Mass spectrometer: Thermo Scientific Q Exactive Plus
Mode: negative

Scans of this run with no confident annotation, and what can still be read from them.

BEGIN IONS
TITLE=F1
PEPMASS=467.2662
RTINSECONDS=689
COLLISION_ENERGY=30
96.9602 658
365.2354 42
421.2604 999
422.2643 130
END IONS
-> Mass differences fit CH2O2 to 421.2604. Tentative composition C25H39O8-. Another ion of the same compound would help confirm this. Estimated probability 0.69.

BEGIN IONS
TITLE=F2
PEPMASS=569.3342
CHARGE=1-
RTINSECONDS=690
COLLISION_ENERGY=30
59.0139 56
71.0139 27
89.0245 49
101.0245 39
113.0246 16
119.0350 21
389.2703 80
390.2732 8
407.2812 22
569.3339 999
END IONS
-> Mass differences fit C6H10O5 to 407.2812, C6H12O6 to 389.2703. Tentatively CC(CCC(=O)O)C1CCC2C3C(O)CC4CC(OC5OC(CO)C(O)C(O)C5O)CCC4(C)C3CC(O)C12C or a related isomer (C30H50O10, [M-H]-). Estimated probability 0.51.
Chance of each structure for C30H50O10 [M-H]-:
- CC(CCC(=O)O)C1CCC2C3C(O)CC4CC(OC5OC(CO)C(O)C(O)C5O)CCC4(C)C3CC(O)C12C (0.17)
- CC(CCC(=O)O)C1CCC2C3C(O)C(O)C4CC(OC5OC(CO)C(O)C(O)C5O)CCC4(C)C3CCC12C (0.09)
- CC(CCC(=O)O)C1CCC2C3C(O)CC4CC(O)CCC4(C)C3CC(OC3OC(CO)C(O)C(O)C3O)C12C (in silico) (0.04)
- not listed (0.70)

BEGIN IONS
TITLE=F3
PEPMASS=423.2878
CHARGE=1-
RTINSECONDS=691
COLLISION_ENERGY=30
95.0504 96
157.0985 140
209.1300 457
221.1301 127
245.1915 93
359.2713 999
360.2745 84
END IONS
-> Mass differences fit CH2O2 + H2O to 359.2713. Tentative formulas, best first: C23H39N2O5-, score 0.82. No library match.

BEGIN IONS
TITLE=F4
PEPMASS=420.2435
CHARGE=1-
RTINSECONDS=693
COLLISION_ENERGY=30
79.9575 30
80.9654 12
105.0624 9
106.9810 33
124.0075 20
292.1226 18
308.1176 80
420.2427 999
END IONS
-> A weak lead: FA 18:1;O2 amide of taurine, C20H39NO6S, [M-H]-. Estimated probability 0.71.

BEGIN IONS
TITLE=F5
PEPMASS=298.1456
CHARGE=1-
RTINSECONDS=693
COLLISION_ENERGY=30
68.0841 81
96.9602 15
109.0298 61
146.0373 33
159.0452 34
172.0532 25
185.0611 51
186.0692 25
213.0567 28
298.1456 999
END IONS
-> The ion is C18H20NO3-. Estimated probability 1.00.

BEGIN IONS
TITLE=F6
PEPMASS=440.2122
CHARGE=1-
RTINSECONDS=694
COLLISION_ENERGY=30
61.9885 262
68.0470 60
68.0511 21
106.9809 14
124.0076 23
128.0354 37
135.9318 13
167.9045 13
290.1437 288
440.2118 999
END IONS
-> Tentative formulas, best first: C22H34NO6S-, score 0.84. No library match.

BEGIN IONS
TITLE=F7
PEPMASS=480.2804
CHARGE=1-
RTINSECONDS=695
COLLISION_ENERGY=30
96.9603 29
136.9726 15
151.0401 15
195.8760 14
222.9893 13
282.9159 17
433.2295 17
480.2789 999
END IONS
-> Tentatively CC(CCC(=O)NCCS(=O)(=O)O)C1CCC2C3CC=C4CC(O)CCC4(C)C3CCC12C or a related isomer (C26H43NO5S, [M-H]-). A better scan would help confirm this. Estimated probability 0.69.
Chance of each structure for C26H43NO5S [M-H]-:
- CC(CCC(=O)NCCS(=O)(=O)O)C1CCC2C3CC=C4CC(O)CCC4(C)C3CCC12C (0.30)
- CC(CCC(=O)NCCS(=O)(=O)O)C1CCC2=C3CCC4CC(O)CCC4(C)C3CCC21C (0.03)
- not listed (0.67)

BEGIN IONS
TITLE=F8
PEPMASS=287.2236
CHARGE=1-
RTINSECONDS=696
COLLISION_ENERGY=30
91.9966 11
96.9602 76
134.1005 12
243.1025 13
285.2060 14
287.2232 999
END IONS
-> The ion is C16H31O4-. A better scan would help confirm this.

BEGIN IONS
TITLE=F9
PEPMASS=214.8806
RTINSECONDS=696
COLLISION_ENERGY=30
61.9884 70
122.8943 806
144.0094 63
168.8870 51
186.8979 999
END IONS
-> Reads as inorganic or metal-containing ion. Estimated probability 0.80.

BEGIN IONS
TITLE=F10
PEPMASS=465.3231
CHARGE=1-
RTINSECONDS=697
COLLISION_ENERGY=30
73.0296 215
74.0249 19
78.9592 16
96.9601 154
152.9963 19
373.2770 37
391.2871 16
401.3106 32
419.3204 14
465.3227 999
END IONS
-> Tentative composition C27H45O6-. A better scan would help confirm this.

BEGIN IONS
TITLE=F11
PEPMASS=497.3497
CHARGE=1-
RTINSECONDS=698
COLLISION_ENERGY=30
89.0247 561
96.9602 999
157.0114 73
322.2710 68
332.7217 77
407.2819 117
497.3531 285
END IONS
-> Tentative composition C28H49O7-. A better scan would help confirm this.

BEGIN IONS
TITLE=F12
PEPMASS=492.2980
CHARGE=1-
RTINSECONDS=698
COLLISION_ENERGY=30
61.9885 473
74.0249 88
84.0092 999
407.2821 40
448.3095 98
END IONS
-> No confident formula. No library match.

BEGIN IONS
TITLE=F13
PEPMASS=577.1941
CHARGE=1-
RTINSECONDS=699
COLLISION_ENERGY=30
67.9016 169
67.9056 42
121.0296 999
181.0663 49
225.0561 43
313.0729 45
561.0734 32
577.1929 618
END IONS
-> Tentative composition C28H33O13-. Estimated probability 0.67.

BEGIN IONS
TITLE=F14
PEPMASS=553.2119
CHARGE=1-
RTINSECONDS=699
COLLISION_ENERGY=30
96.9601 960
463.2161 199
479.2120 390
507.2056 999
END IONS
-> Mass differences fit CH2O2 to 507.2056, C2H2O3 to 479.2120. Tentative composition C27H37O10S-. Estimated probability 0.68. The spectrum may be mixed.

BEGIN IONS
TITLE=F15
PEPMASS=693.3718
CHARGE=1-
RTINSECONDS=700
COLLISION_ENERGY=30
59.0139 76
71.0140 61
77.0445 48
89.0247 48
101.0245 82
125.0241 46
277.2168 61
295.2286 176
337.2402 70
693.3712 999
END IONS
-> Tentative composition C33H57O15-. Estimated probability 0.58.
